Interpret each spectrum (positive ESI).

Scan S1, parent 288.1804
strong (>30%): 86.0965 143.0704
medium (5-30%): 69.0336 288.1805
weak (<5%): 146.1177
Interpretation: C14H26NO5+; most likely C14H25NO5 as [M+H]+. No structure assigned. Confidence 0.78. tR 633 s.
Peak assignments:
  m/z 69.0336 C4H5O+
  m/z 86.0965 C5H12N+
  m/z 143.0704 C7H11O3+
  m/z 146.1177 C7H16NO2+
  m/z 288.1805 C14H26NO5+ (precursor)

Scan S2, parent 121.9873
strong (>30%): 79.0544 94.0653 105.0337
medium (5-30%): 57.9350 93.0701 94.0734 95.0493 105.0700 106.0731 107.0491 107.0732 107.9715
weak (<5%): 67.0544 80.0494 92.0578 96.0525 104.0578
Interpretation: No formula scored well. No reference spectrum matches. tR 634 s.

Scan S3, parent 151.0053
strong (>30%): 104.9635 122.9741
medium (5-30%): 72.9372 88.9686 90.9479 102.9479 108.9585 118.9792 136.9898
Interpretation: Likely inorganic or metal-containing ion. Confidence 0.80. tR 636 s.

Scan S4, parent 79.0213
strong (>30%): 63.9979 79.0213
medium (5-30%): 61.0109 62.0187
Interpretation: Best structure, with high confidence: Dimethyl sulfoxide, C[S+](C)[O-] (C2H6OS, [M+H]+). Confidence 0.90. tR 636 s.
Candidates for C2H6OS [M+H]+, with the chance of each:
  Dimethyl sulfoxide, C[S+](C)[O-] (90%)
  none of these (10%)
Peak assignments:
  m/z 61.0109 C2H5S+ (loss of H2O)
  m/z 79.0213 C2H7OS+ (precursor)

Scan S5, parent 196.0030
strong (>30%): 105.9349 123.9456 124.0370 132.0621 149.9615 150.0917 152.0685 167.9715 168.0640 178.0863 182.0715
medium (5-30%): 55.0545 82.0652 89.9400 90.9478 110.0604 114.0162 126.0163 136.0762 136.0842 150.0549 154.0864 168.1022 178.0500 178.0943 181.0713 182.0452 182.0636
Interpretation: Reads as iron adduct ion (FeC4H12O5+). A better scan would help confirm this. Confidence 0.95. tR 636 s.

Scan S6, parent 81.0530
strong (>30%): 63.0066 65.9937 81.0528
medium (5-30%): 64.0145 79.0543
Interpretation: Best ion formula, uncertain: C5H6N+. The selected precursor is its M+1 isotope peak. tR 638 s.

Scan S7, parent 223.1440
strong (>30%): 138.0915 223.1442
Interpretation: Best ion formula, uncertain: C12H19N2O2+. Confidence 0.81. tR 640 s.
Peak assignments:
  m/z 138.0915 C8H12NO+ (loss of C4H7NO)
  m/z 223.1442 C12H19N2O2+ (precursor)

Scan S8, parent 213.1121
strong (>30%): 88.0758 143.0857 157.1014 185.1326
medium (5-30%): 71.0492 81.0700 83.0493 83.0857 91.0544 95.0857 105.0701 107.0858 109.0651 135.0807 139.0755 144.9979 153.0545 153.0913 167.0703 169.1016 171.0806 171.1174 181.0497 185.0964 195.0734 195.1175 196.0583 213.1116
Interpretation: Best ion formula, uncertain: C11H17O4+. A better scan would help confirm this. tR 640 s.

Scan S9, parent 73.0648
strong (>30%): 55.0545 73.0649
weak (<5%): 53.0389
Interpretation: C4H9O+; most likely C4H8O as [M+H]+. No structure assigned. Class: Organooxygen compounds. Confidence 0.95. tR 642 s.
Candidates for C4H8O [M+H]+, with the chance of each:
  Butanone, CCC(C)=O (47%)
  2-methylpropanal, CC(C)C=O (11%)
  none of these (42%)
Peak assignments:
  m/z 55.0545 C4H7+ (loss of H2O)
  m/z 73.0649 C4H9O+ (precursor)

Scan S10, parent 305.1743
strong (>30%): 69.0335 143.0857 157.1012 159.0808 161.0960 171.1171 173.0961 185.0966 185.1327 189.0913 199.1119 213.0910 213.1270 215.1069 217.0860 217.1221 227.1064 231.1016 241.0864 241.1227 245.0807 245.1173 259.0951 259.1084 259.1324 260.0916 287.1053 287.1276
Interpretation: Best ion formula, uncertain: C18H25O4+. Confidence 0.65. tR 643 s.
Peak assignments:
  m/z 69.0335 C4H5O+
  m/z 143.0857 C11H11+
  m/z 157.1012 C12H13+
  m/z 159.0808 C11H11O+
  m/z 161.0960 C11H13O+
  m/z 171.1171 C13H15+
  m/z 173.0961 C12H13O+
  m/z 185.0966 C13H13O+
  m/z 185.1327 C14H17+
  m/z 189.0913 C12H13O2+
  m/z 199.1119 C14H15O+
  m/z 213.1270 C15H17O+ (loss of C3H8O3)
  m/z 215.1069 C14H15O2+ (loss of C4H10O2)
  m/z 217.0860 C13H13O3+ (loss of C5H12O)
  m/z 217.1221 C14H17O2+ (loss of C4H8O2)
  m/z 227.1064 C15H15O2+ (loss of C3H10O2)
  m/z 231.1016 C14H15O3+ (loss of C4H10O)
  m/z 241.1227 C16H17O2+ (loss of C2H8O2)
  m/z 245.1173 C15H17O3+ (loss of C3H8O)
  m/z 259.1324 C16H19O3+ (loss of C2H6O)

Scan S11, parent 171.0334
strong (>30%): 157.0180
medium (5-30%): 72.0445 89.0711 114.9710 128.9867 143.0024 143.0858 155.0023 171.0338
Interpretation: Reads as calcium adduct ion (CaC7H10NNa+). Confidence 0.72. tR 644 s.

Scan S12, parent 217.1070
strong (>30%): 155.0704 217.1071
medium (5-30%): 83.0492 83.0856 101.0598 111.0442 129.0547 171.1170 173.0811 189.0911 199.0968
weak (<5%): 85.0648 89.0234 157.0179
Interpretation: Tentatively Lactone G (AA-DEG), O=C1CCCCC(=O)OCCOCCO1 or a related isomer (C10H16O5, [M+H]+). Confidence 0.60. tR 645 s.
Candidates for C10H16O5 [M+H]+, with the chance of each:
  Lactone G (AA-DEG), O=C1CCCCC(=O)OCCOCCO1 (46%)
  none of these (54%)
Peak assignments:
  m/z 83.0492 C5H7O+
  m/z 83.0856 C6H11+
  m/z 85.0648 C5H9O+
  m/z 89.0234 C3H5O3+
  m/z 101.0598 C5H9O2+
  m/z 111.0442 C6H7O2+
  m/z 129.0547 C6H9O3+ (loss of C4H8O2)
  m/z 155.0704 C8H11O3+ (loss of C2H6O2)
  m/z 173.0811 C8H13O4+ (loss of C2H4O)
  m/z 199.0968 C10H15O4+ (loss of H2O)
  m/z 217.1071 C10H17O5+ (precursor)

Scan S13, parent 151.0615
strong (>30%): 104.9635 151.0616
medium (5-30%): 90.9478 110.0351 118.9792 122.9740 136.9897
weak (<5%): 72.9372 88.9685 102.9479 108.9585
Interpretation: Best ion formula, uncertain: C6H7N4O+. Another ion of the same compound would help confirm this. tR 646 s.

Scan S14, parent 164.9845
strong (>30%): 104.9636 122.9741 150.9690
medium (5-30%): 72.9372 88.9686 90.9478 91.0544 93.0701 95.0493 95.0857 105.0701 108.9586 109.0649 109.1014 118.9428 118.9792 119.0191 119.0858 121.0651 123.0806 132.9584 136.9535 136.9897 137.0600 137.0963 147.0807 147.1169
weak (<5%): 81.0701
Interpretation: Reads as iron adduct ion (FeC3H9O4+). Confidence 0.97. tR 647 s.

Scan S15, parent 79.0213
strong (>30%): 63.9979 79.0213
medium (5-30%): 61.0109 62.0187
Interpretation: Best structure, with high confidence: Dimethyl sulfoxide, C[S+](C)[O-] (C2H6OS, [M+H]+). Confidence 0.90. tR 647 s.
Candidates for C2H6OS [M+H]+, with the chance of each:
  Dimethyl sulfoxide, C[S+](C)[O-] (90%)
  none of these (10%)
Peak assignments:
  m/z 61.0109 C2H5S+ (loss of H2O)
  m/z 79.0213 C2H7OS+ (precursor)

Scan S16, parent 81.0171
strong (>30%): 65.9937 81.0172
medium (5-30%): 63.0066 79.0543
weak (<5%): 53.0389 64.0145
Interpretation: Precursor loses H2O to 63.0066. No formula scored well. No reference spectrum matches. tR 649 s.

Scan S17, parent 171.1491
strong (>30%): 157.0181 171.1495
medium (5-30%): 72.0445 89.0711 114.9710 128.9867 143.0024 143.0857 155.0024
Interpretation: Best ion formula, uncertain: C9H19N2O+. Much of the strong signal is not assigned to this ion. tR 650 s.

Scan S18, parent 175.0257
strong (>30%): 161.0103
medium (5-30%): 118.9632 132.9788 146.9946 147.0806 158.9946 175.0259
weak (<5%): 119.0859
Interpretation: Reads as calcium adduct ion (CaC3H12O4Na+). Confidence 0.62. tR 652 s.

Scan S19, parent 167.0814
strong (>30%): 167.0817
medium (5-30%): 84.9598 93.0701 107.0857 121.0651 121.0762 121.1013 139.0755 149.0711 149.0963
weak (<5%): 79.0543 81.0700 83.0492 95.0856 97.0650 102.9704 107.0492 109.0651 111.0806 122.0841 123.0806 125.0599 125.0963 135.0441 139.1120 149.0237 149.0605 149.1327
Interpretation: C8H11N2O2+; most likely C8H10N2O2 as [M+H]+. No structure assigned. tR 652 s.

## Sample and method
MS platform: Q Exactive HF
Method: LC-HRMS Q Exactive HF, positive mode
Setting: river, Luxembourg monitoring
Material: river surface water
Extract: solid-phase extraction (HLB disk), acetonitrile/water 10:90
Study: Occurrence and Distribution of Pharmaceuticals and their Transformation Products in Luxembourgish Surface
